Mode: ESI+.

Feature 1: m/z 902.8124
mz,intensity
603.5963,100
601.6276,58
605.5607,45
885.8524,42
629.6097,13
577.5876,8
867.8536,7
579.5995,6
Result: Best ion formula, uncertain: C57H108NO6+. RT 1695 s.

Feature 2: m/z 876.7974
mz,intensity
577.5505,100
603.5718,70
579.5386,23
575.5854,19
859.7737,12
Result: Composition C55H106NO6+; not identified further. This scan alone may not settle the call. RT 1695 s.

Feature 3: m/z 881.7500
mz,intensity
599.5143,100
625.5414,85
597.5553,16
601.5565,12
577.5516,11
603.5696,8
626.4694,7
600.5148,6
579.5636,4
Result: Composition C55H102NaO6+; not identified further. This scan alone may not settle the call. RT 1689 s.

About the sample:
Organism: Homo sapiens
Mass spectrometer: LTQ Velos ETD
Method: LC-MS/MS lipidomics positive mode
Clinical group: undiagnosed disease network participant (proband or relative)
Material: blood plasma
Data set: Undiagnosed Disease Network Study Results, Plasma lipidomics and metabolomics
